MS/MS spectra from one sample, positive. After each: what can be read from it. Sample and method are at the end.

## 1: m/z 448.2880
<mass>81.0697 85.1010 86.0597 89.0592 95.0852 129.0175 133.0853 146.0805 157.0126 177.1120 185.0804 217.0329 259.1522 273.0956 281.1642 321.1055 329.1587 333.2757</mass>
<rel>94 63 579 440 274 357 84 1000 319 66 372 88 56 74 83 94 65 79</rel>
Ion formula probably C22H42NO8+. (p = 0.58). Retention time: 10.8 min.
Assigned peaks: 81.0697 = C6H9+; 85.1010 = C6H13+; 86.0597 = C4H8NO+; 89.0592 = C4H9O2+; 95.0852 = C7H11+; 129.0175 = C5H5O4+; 133.0853 = C6H13O3+; 146.0805 = C6H12NO3+; 157.0126 = C6H5O5+; 177.1120 = C8H17O4+; 185.0804 = C9H13O4+; 217.0329 = C8H9O7+; 259.1522 = C13H23O5+

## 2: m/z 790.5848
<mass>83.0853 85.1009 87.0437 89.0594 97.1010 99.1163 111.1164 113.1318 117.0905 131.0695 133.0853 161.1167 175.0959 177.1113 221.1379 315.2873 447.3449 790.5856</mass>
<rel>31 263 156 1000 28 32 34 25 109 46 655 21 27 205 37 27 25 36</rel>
C39H84NO14+; most likely C39H80O14 as [M+NH4]+. No structure assigned. (p = 0.84). Retention time: 10.7 min.
Assigned peaks: 85.1009 = C6H13+; 87.0437 = C4H7O2+; 89.0594 = C4H9O2+; 117.0905 = C6H13O2+; 131.0695 = C6H11O3+; 133.0853 = C6H13O3+; 177.1113 = C8H17O4+; 790.5856 = precursor
Ranked candidates for C39H80O14 [M+NH4]+: CCCCCCCCCCCCCOCCOCCOCCOCCOCCOCCOCCOCCOCCOCCOCCOCCOCCO (0.45); CC(C)CCCCCCCCCCOCCOCCOCCOCCOCCOCCOCCOCCOCCOCCOCCOCCOCCO (0.05); other (0.50)

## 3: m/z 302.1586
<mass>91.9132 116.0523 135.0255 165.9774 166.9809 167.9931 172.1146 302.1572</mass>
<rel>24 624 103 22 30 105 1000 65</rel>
Ranked ion formulas (unconfirmed): C15H28NOS2+ (70% of fragment height). Retention time: 10.8 min.

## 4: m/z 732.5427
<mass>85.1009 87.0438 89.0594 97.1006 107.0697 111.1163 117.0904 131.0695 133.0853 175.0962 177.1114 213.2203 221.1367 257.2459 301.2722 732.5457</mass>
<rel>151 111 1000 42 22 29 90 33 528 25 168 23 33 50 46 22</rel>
[M+NH4]+ of C36H74O13; a weak lead is CCCCCCCCCCCCOCCOCCOCCOCCOCCOCCOCCOCCOCCOCCOCCOCCO or something close to it. Likely class: Organooxygen compounds. (p = 0.55). Retention time: 10.8 min.
Assigned peaks: 85.1009 = C6H13+; 87.0438 = C4H7O2+; 89.0594 = C4H9O2+; 97.1006 = C7H13+; 117.0904 = C6H13O2+; 133.0853 = C6H13O3+; 177.1114 = C8H17O4+; 257.2459 = C16H33O2+; 301.2722 = C18H37O3+; 732.5457 = precursor
Ranked candidates for C36H74O13 [M+NH4]+: CCCCCCCCCCCCOCCOCCOCCOCCOCCOCCOCCOCCOCCOCCOCCOCCO (0.55); other (0.45)

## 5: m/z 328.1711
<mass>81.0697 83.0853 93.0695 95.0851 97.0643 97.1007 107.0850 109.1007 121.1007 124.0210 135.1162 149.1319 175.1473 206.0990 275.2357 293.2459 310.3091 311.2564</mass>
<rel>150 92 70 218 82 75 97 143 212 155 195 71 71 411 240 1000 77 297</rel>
By mass alone: 149.1319 C11H17+, 135.1162 C10H15+, 121.1007 C9H13+, 109.1007 C8H13+, 107.0850 C8H11+, 97.1007 C7H13+, 97.0643 C6H9O+, 95.0851 C7H11+, 93.0695 C7H9+, 83.0853 C6H11+, 81.0697 C6H9+. Retention time: 10.7 min.

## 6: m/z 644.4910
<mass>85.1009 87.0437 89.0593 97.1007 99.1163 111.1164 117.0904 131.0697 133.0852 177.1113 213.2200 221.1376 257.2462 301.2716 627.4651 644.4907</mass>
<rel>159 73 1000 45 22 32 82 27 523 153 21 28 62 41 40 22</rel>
[M+NH4]+ of C32H66O11; a weak lead is CCCCCCCCCCCCOCCOCCOCCOCCOCCOCCOCCOCCOCCOCCO or something close to it. (p = 0.67). Retention time: 10.8 min.
Assigned peaks: 85.1009 = C6H13+; 87.0437 = C4H7O2+; 89.0593 = C4H9O2+; 97.1007 = C7H13+; 117.0904 = C6H13O2+; 133.0852 = C6H13O3+; 177.1113 = C8H17O4+; 257.2462 = C16H33O2+; 301.2716 = C18H37O3+; 644.4907 = precursor
Ranked candidates for C32H66O11 [M+NH4]+: CCCCCCCCCCCCOCCOCCOCCOCCOCCOCCOCCOCCOCCOCCO (0.67); CC(C)CC(C)CC(CC(C)C)OCCOCCOCCOCCOCCOCCOCCOCCOCCOCCO (0.03); other (0.30)

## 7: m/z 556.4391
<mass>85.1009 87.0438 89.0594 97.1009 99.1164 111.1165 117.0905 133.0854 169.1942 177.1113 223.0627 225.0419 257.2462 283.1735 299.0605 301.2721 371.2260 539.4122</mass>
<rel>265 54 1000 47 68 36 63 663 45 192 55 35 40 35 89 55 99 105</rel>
[M+NH4]+ of C28H58O9; a weak lead is Octaethylene glycol monododecyl ether, CCCCCCCCCCCCOCCOCCOCCOCCOCCOCCOCCOCCO or something close to it. (p = 0.58). Retention time: 10.6 min.
Assigned peaks: 85.1009 = C6H13+; 87.0438 = C4H7O2+; 89.0594 = C4H9O2+; 97.1009 = C7H13+; 99.1164 = C7H15+; 117.0905 = C6H13O2+; 133.0854 = C6H13O3+; 169.1942 = C12H25+; 177.1113 = C8H17O4+; 301.2721 = C18H37O3+; 371.2260 = C16H35O9+; 539.4122 = C28H59O9+ (loss of NH3)
Ranked candidates for C28H58O9 [M+NH4]+: Octaethylene glycol monododecyl ether, CCCCCCCCCCCCOCCOCCOCCOCCOCCOCCOCCOCCO (0.58); other (0.42)

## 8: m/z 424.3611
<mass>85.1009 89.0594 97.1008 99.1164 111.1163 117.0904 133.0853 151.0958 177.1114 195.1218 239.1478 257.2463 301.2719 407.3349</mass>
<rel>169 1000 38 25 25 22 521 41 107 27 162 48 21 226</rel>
[M+NH4]+ of C22H46O6; probably Laureth-5, CCCCCCCCCCCCOCCOCCOCCOCCOCCO or a near isomer. (p = 0.82). Retention time: 10.9 min.
Assigned peaks: 85.1009 = C6H13+; 151.0958 = C6H15O4+; 239.1478 = C10H23O6+; 407.3349 = C22H47O6+ (loss of NH3)
Ranked candidates for C22H46O6 [M+NH4]+: Laureth-5, CCCCCCCCCCCCOCCOCCOCCOCCOCCO (0.82); other (0.18)

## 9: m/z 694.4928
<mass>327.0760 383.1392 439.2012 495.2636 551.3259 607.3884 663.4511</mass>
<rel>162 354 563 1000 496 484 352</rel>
Precursor loses CH5N to 663.4511. Ranked ion formulas (unconfirmed): C43H69NO4P+ (98% of fragment height). Retention time: 10.8 min.

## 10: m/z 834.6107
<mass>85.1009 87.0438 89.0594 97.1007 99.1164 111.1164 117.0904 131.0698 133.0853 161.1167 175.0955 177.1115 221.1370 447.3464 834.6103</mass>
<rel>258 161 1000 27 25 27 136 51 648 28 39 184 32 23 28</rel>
[M+NH4]+ of C41H84O15; a weak lead is CCCCCCCCCCCCCOCCOCCOCCOCCOCCOCCOCCOCCOCCOCCOCCOCCOCCOCCO or something close to it. Likely class: Organooxygen compounds. (p = 0.51). Retention time: 10.7 min.
Assigned peaks: 85.1009 = C6H13+; 87.0438 = C4H7O2+; 89.0594 = C4H9O2+; 117.0904 = C6H13O2+; 131.0698 = C6H11O3+; 133.0853 = C6H13O3+; 177.1115 = C8H17O4+; 834.6103 = precursor
Ranked candidates for C41H84O15 [M+NH4]+: CCCCCCCCCCCCCOCCOCCOCCOCCOCCOCCOCCOCCOCCOCCOCCOCCOCCOCCO (0.37); CC(C)CCCCCCCCCCOCCOCCOCCOCCOCCOCCOCCOCCOCCOCCOCCOCCOCCOCCO (0.05); other (0.58)

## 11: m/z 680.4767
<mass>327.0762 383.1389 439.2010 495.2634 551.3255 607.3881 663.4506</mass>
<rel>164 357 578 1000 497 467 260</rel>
Likely Tris(2,4-di-tert-butylphenyl)phosphate, CC(C)(C)c1ccc(OP(=O)(Oc2ccc(C(C)(C)C)cc2C(C)(C)C)Oc2ccc(C(C)(C)C)cc2C(C)(C)C)c(C(C)(C)C)c1 (C42H63O4P, [M+NH4]+). Likely class: Organic phosphoric acids and derivatives. (p = 0.74). Retention time: 10.8 min.
Assigned peaks: 327.0762 = C18H16O4P+; 383.1389 = C22H24O4P+; 439.2010 = C26H32O4P+; 495.2634 = C30H40O4P+; 551.3255 = C34H48O4P+; 607.3881 = C38H56O4P+ (loss of C4H11N); 663.4506 = C42H64O4P+ (loss of NH3)
Ranked candidates for C42H63O4P [M+NH4]+: Tris(2,4-di-tert-butylphenyl)phosphate, CC(C)(C)c1ccc(OP(=O)(Oc2ccc(C(C)(C)C)cc2C(C)(C)C)Oc2ccc(C(C)(C)C)cc2C(C)(C)C)c(C(C)(C)C)c1 (0.74); other (0.26)

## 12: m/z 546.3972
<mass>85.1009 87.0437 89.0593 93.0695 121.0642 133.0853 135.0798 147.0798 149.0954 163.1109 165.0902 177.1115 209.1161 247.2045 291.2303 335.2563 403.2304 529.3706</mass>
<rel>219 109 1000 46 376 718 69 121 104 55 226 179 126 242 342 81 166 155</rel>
[M+NH4]+ of C29H52O8; a weak lead is CCCCCCCCCc1ccc(OCCOCCOCCOCCOCCOCCOCCO)cc1 or something close to it. (p = 0.52). Retention time: 10.7 min.
Assigned peaks: 85.1009 = C6H13+; 87.0437 = C4H7O2+; 93.0695 = C7H9+; 121.0642 = C8H9O+; 135.0798 = C9H11O+; 147.0798 = C10H11O+; 149.0954 = C10H13O+; 163.1109 = C11H15O+; 165.0902 = C10H13O2+; 209.1161 = C12H17O3+; 247.2045 = C17H27O+; 291.2303 = C19H31O2+; 403.2304 = C20H35O8+; 529.3706 = C29H53O8+ (loss of NH3)
Ranked candidates for C29H52O8 [M+NH4]+: CCCCCCCCCc1ccc(OCCOCCOCCOCCOCCOCCOCCO)cc1 (0.22); CCCCCCC(C)(C)c1ccc(OCCOCCOCCOCCOCCOCCOCCO)cc1 (0.18); other (0.60)

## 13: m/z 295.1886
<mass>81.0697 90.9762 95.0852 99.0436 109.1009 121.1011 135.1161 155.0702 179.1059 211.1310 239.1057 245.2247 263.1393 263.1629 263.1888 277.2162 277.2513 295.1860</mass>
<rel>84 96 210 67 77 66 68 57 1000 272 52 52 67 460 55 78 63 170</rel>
C17H27O4+; most likely C17H26O4 as [M+H]+. No structure assigned. A better scan would help confirm this. (p = 0.85). Retention time: 10.7 min.
Assigned peaks: 81.0697 = C6H9+; 95.0852 = C7H11+; 99.0436 = C5H7O2+; 109.1009 = C8H13+; 121.1011 = C9H13+; 135.1161 = C10H15+; 155.0702 = C8H11O3+; 179.1059 = C11H15O2+; 263.1629 = C16H23O3+ (loss of CH4O); 295.1860 = precursor

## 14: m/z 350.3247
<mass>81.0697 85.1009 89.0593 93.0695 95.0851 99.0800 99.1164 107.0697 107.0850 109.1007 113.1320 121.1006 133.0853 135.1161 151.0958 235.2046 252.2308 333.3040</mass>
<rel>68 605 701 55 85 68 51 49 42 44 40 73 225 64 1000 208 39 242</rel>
[M+NH4]+ of C19H40O4; a weak lead is 2-[2-(2-tridecoxyethoxy)ethoxy]ethanol, CCCCCCCCCCCCCOCCOCCOCCO or something close to it. Likely class: Organooxygen compounds. (p = 0.55). Retention time: 10.8 min.
Assigned peaks: 81.0697 = C6H9+; 85.1009 = C6H13+; 93.0695 = C7H9+; 95.0851 = C7H11+; 99.0800 = C6H11O+; 99.1164 = C7H15+; 107.0697 = C4H11O3+; 107.0850 = C8H11+; 109.1007 = C8H13+; 121.1006 = C9H13+; 135.1161 = C10H15+; 151.0958 = C6H15O4+
Ranked candidates for C19H40O4 [M+NH4]+: 2-[2-(2-tridecoxyethoxy)ethoxy]ethanol, CCCCCCCCCCCCCOCCOCCOCCO (0.55); other (0.45)

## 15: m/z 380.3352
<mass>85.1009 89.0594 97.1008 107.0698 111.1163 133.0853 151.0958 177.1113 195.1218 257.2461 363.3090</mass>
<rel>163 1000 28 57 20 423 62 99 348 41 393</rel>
[M+NH4]+ of C20H42O5; probably 3,6,9,12-Tetraoxatetracosan-1-ol, CCCCCCCCCCCCOCCOCCOCCOCCO or a near isomer. (p = 0.83). Retention time: 10.9 min.
Assigned peaks: 85.1009 = C6H13+; 107.0698 = C4H11O3+; 151.0958 = C6H15O4+; 195.1218 = C8H19O5+; 363.3090 = C20H43O5+ (loss of NH3)
Ranked candidates for C20H42O5 [M+NH4]+: 3,6,9,12-Tetraoxatetracosan-1-ol, CCCCCCCCCCCCOCCOCCOCCOCCO (0.83); 2-[2-[2-[2-(3-methylundecoxy)ethoxy]ethoxy]ethoxy]ethanol, CCCCCCCCC(C)CCOCCOCCOCCOCCO (0.06); other (0.11)

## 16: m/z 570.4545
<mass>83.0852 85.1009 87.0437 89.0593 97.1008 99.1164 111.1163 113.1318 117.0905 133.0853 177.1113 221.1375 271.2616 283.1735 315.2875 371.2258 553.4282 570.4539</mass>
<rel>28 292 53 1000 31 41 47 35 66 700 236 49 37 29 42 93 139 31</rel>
C29H64NO9+; most likely C29H60O9 as [M+NH4]+. No structure assigned. Likely class: Organooxygen compounds. (p = 0.98). Retention time: 10.8 min.
Assigned peaks: 85.1009 = C6H13+; 87.0437 = C4H7O2+; 89.0593 = C4H9O2+; 99.1164 = C7H15+; 111.1163 = C8H15+; 117.0905 = C6H13O2+; 133.0853 = C6H13O3+; 177.1113 = C8H17O4+; 221.1375 = C10H21O5+; 371.2258 = C16H35O9+; 553.4282 = C29H61O9+ (loss of NH3); 570.4539 = precursor
Ranked candidates for C29H60O9 [M+NH4]+: CCCCCCCCCCCCCOCCOCCOCCOCCOCCOCCOCCOCCO (0.24); CCCCCCCCCCCCOCCOCCOCCOCCOCCOCCOCCOCCOC (0.04); CC(C)CCCCCCCCCCOCCOCCOCCOCCOCCOCCOCCOCCO (0.03); other (0.69)

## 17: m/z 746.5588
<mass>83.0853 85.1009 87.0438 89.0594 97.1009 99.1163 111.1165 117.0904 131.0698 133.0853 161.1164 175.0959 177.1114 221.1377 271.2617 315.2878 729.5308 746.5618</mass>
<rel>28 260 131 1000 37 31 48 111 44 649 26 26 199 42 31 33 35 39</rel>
[M+NH4]+ of C37H76O13; a weak lead is CCCCCCCCCCCCCOCCOCCOCCOCCOCCOCCOCCOCCOCCOCCOCCOCCO or something close to it. (p = 0.51). Retention time: 10.7 min.
Assigned peaks: 85.1009 = C6H13+; 87.0438 = C4H7O2+; 89.0594 = C4H9O2+; 111.1165 = C8H15+; 117.0904 = C6H13O2+; 131.0698 = C6H11O3+; 133.0853 = C6H13O3+; 177.1114 = C8H17O4+; 221.1377 = C10H21O5+; 746.5618 = precursor
Ranked candidates for C37H76O13 [M+NH4]+: CCCCCCCCCCCCCOCCOCCOCCOCCOCCOCCOCCOCCOCCOCCOCCOCCO (0.37); CC(C)CCCCCCCCCCOCCOCCOCCOCCOCCOCCOCCOCCOCCOCCOCCOCCO (0.04); other (0.59)

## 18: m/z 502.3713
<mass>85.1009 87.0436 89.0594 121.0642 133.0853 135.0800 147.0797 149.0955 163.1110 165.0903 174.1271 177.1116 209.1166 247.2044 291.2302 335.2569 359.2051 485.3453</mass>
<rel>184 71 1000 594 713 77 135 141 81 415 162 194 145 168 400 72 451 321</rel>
[M+NH4]+ of C27H48O7; a weak lead is CCCCCCCCCc1ccc(OCCOCCOCCOCCOCCOCCO)cc1 or something close to it. (p = 0.51). Retention time: 10.7 min.
Assigned peaks: 85.1009 = C6H13+; 87.0436 = C4H7O2+; 121.0642 = C8H9O+; 135.0800 = C9H11O+; 147.0797 = C10H11O+; 149.0955 = C10H13O+; 163.1110 = C11H15O+; 165.0903 = C10H13O2+; 174.1271 = C12H16N+; 209.1166 = C12H17O3+; 247.2044 = C17H27O+; 359.2051 = C18H31O7+; 485.3453 = C27H49O7+ (loss of NH3)
Ranked candidates for C27H48O7 [M+NH4]+: CCCCCCC(C)(C)c1ccc(OCCOCCOCCOCCOCCOCCO)cc1 (0.21); CCCCCCCCCc1ccc(OCCOCCOCCOCCOCCOCCO)cc1 (0.14); other (0.65)

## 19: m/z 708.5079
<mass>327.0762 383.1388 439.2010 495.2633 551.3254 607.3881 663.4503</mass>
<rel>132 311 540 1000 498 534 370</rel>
Precursor loses C2H7N to 663.4503. Ranked ion formulas (unconfirmed): C44H71NO4P+ (100% of fragment height). Retention time: 10.8 min.

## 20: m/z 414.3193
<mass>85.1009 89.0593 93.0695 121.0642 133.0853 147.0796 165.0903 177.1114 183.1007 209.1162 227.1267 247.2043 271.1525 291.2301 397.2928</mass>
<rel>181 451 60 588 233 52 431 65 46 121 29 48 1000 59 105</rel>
C23H44NO5+; most likely C23H40O5 as [M+NH4]+. No structure assigned. (p = 1.00). Retention time: 10.7 min.
Assigned peaks: 85.1009 = C6H13+; 93.0695 = C7H9+; 121.0642 = C8H9O+; 147.0796 = C10H11O+; 165.0903 = C10H13O2+; 183.1007 = C10H15O3+; 209.1162 = C12H17O3+; 271.1525 = C14H23O5+; 397.2928 = C23H41O5+ (loss of NH3)
Ranked candidates for C23H40O5 [M+NH4]+: CCCCCCC(C)(C)c1ccc(OCCOCCOCCOCCO)cc1 (0.30); other (0.70)

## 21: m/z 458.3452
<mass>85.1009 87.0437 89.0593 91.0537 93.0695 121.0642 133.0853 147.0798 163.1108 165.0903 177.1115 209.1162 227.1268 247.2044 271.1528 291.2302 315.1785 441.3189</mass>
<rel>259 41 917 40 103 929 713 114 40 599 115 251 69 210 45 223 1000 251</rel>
[M+NH4]+ of C25H44O6; a weak lead is CCCCCCCCCc1ccc(OCCOCCOCCOCCOCCO)cc1 or something close to it. (p = 0.51). Retention time: 10.7 min.
Assigned peaks: 85.1009 = C6H13+; 87.0437 = C4H7O2+; 91.0537 = C7H7+; 93.0695 = C7H9+; 121.0642 = C8H9O+; 147.0798 = C10H11O+; 163.1108 = C11H15O+; 165.0903 = C10H13O2+; 209.1162 = C12H17O3+; 227.1268 = C12H19O4+; 247.2044 = C17H27O+; 271.1528 = C14H23O5+; 315.1785 = C16H27O6+; 441.3189 = C25H45O6+ (loss of NH3)
Ranked candidates for C25H44O6 [M+NH4]+: CCCCCCC(C)(C)c1ccc(OCCOCCOCCOCCOCCO)cc1 (0.28); CCCCCCCCCc1ccc(OCCOCCOCCOCCOCCO)cc1 (0.14); other (0.58)

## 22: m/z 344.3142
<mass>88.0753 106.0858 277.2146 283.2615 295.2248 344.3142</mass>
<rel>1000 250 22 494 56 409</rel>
[M+H]+ of C20H41NO3; a weak lead is N,N-bis(2-hydroxyethyl)hexadecanamide, CCCCCCCCCCCCCCCC(=O)N(CCO)CCO or something close to it. (p = 0.64). Retention time: 10.6 min.
Assigned peaks: 88.0753 = C4H10NO+; 106.0858 = C4H12NO2+; 283.2615 = C18H35O2+ (loss of C2H7NO); 344.3142 = precursor
Ranked candidates for C20H41NO3 [M+H]+: N,N-bis(2-hydroxyethyl)hexadecanamide, CCCCCCCCCCCCCCCC(=O)N(CCO)CCO (0.64); 2-(2-hydroxyethylamino)ethyl hexadecanoate, CCCCCCCCCCCCCCCC(=O)OCCNCCO (in silico) (0.04); other (0.32)

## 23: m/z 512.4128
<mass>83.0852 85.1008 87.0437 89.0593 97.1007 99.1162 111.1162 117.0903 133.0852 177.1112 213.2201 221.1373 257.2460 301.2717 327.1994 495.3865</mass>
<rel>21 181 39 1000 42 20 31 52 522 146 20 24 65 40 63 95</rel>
[M+NH4]+ of C26H54O8; probably Dodecylheptaglycol, CCCCCCCCCCCCOCCOCCOCCOCCOCCOCCOCCO or a near isomer. (p = 0.70). Retention time: 10.8 min.
Assigned peaks: 85.1008 = C6H13+; 89.0593 = C4H9O2+; 97.1007 = C7H13+; 117.0903 = C6H13O2+; 133.0852 = C6H13O3+; 177.1112 = C8H17O4+; 257.2460 = C16H33O2+; 327.1994 = C14H31O8+; 495.3865 = C26H55O8+ (loss of NH3)
Ranked candidates for C26H54O8 [M+NH4]+: Dodecylheptaglycol, CCCCCCCCCCCCOCCOCCOCCOCCOCCOCCOCCO (0.70); other (0.30)

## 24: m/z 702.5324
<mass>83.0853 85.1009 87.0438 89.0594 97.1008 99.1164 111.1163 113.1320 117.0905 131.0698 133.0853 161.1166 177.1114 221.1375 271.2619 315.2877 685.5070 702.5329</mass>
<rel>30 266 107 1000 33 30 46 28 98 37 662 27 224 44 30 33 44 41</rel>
C35H76NO12+; most likely C35H72O12 as [M+NH4]+. No structure assigned. (p = 0.80). Retention time: 10.8 min.
Assigned peaks: 85.1009 = C6H13+; 87.0438 = C4H7O2+; 89.0594 = C4H9O2+; 111.1163 = C8H15+; 117.0905 = C6H13O2+; 133.0853 = C6H13O3+; 177.1114 = C8H17O4+; 221.1375 = C10H21O5+; 685.5070 = C35H73O12+ (loss of NH3); 702.5329 = precursor
Ranked candidates for C35H72O12 [M+NH4]+: CCCCCCCCCCCCCOCCOCCOCCOCCOCCOCCOCCOCCOCCOCCOCCO (0.47); CC(C)CCCCCCCCCCOCCOCCOCCOCCOCCOCCOCCOCCOCCOCCOCCO (0.04); other (0.49)

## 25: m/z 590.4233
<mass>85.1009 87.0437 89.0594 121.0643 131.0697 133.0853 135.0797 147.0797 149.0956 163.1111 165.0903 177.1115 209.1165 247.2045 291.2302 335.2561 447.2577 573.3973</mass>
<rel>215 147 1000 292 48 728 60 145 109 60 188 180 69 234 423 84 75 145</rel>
[M+NH4]+ of C31H56O9; a weak lead is CCCCCCCCCc1ccc(OCCOCCOCCOCCOCCOCCOCCOCCO)cc1 or something close to it. Likely class: Phenol ethers. (p = 0.52). Retention time: 10.7 min.
Assigned peaks: 85.1009 = C6H13+; 87.0437 = C4H7O2+; 121.0643 = C8H9O+; 131.0697 = C6H11O3+; 135.0797 = C9H11O+; 147.0797 = C10H11O+; 149.0956 = C10H13O+; 163.1111 = C11H15O+; 165.0903 = C10H13O2+; 209.1165 = C12H17O3+; 247.2045 = C17H27O+; 291.2302 = C19H31O2+; 447.2577 = C22H39O9+; 573.3973 = C31H57O9+ (loss of NH3)
Ranked candidates for C31H56O9 [M+NH4]+: CCCCCCCCCc1ccc(OCCOCCOCCOCCOCCOCCOCCOCCO)cc1 (0.30); CCCCCCC(C)(C)c1ccc(OCCOCCOCCOCCOCCOCCOCCOCCO)cc1 (0.20); other (0.50)

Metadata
Source given for the study: environmental samples
Mass spectrometer: Q Exactive
Run details: setting: Amazon rain-forest soil; method: C18 reverse phase, positive mode, Q Exactive; extract: solid phase extraction (PPL), methanol; material: soil dissolved organic matter
Data set: Soil DOM
Tags: DOM, Dissolved Organic Matter, Environmnetal Metabolomics, Soil
Accession: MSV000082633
